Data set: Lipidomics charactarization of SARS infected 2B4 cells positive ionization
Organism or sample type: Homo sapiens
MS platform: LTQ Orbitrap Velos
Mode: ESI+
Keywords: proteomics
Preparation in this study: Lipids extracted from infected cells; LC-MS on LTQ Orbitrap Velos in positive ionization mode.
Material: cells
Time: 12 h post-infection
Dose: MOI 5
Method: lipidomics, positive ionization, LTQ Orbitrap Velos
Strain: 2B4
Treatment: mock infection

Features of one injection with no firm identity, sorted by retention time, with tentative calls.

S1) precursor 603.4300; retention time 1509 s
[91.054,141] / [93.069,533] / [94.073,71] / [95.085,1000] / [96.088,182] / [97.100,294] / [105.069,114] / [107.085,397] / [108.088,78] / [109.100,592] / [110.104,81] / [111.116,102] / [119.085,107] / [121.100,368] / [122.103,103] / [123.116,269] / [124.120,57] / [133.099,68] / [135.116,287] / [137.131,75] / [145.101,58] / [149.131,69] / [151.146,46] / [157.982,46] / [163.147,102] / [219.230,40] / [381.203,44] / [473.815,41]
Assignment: Tentative formulas, best first: C35H59N2O6+ (score 0.11, explains 83%). Fragments with one fitting formula: 163.147 C12H19+, 149.131 C11H17+, 137.131 C10H17+, 135.116 C10H15+, 133.099 C10H13+, 123.116 C9H15+, 121.100 C9H13+, 119.085 C9H11+, 111.116 C8H15+, 109.100 C8H13+, 107.085 C8H11+, 105.069 C8H9+, 97.100 C7H13+, 95.085 C7H11+, 93.069 C7H9+, 91.054 C7H7+.

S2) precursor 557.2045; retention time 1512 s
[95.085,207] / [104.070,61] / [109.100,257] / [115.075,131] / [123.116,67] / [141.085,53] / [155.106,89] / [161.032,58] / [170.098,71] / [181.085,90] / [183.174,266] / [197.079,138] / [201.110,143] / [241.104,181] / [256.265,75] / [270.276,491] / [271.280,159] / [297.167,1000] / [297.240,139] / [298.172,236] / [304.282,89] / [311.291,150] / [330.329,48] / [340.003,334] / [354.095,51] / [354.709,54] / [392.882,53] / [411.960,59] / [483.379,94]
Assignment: Fragments with one fitting formula: 155.106 C9H15O2+, 123.116 C9H15+, 115.075 C6H11O2+, 109.100 C8H13+, 104.070 C4H10NO2+, 95.085 C7H11+.

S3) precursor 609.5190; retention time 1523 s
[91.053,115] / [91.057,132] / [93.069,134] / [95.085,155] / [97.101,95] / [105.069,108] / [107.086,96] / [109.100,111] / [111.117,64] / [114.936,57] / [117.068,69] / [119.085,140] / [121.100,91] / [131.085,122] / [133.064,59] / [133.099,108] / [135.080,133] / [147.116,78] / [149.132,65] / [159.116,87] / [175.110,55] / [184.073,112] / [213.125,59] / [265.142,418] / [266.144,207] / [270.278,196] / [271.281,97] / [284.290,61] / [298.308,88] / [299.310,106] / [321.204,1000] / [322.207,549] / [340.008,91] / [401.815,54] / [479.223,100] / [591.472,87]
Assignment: Tentative composition C41H69O3+. This ion alone may not settle the call.

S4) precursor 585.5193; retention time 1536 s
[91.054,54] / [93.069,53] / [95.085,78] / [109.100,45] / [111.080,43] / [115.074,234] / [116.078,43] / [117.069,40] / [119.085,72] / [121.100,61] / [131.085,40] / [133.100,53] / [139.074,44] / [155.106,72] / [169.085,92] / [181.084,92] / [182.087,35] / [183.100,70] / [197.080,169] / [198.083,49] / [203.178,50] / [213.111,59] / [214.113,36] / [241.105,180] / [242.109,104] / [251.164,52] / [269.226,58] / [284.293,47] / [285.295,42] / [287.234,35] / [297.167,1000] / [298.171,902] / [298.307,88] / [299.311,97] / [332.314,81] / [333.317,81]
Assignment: Tentative composition C39H69O3+. This ion alone may not settle the call.

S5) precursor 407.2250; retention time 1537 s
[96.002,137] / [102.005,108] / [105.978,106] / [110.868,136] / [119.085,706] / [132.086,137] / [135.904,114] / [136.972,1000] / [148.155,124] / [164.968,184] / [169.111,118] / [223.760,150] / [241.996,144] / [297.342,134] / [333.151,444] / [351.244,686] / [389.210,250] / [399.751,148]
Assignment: Tentative composition C20H39O4S2+.

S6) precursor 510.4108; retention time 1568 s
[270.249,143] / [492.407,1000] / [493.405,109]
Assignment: Tentative composition C30H56NO5+.

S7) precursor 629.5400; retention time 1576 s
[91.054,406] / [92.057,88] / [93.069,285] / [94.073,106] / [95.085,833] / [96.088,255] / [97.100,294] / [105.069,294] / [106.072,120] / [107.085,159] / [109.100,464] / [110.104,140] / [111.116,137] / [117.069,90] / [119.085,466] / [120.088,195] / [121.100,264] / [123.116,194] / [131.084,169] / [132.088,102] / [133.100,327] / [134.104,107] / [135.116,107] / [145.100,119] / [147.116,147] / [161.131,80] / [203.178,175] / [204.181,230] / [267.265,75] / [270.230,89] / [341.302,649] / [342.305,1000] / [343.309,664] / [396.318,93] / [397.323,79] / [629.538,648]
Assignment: Fragments with one fitting formula: 161.131 C12H17+, 147.116 C11H15+, 145.100 C11H13+, 135.116 C10H15+, 133.100 C10H13+, 131.084 C10H11+, 123.116 C9H15+, 121.100 C9H13+, 119.085 C9H11+, 117.069 C9H9+, 111.116 C8H15+, 109.100 C8H13+, 107.085 C8H11+, 105.069 C8H9+, 97.100 C7H13+, 95.085 C7H11+, 93.069 C7H9+, 91.054 C7H7+. Possible markers: 91.054 (benzyl or tropylium).

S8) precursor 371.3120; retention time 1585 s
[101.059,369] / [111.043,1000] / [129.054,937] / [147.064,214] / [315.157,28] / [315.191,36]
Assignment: [M+H]+ of C22H42O4, probably Di(2-ethylhexyl) adipate, CCCCC(CC)COC(=O)CCCCC(=O)OCC(CC)CCCC. Likely class: Fatty Acyls. Estimated probability 0.76.
Fragment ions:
  101.059 C5H9O2+
  111.043 C6H7O2+
  129.054 C6H9O3+
  147.064 C6H11O4+
Ranked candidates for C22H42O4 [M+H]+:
  Di(2-ethylhexyl) adipate, CCCCC(CC)COC(=O)CCCCC(=O)OCC(CC)CCCC 0.76
  Dioctyl adipate, CCCCCCCCOC(=O)CCCCC(=O)OCCCCCCCC 0.07
  not listed 0.17
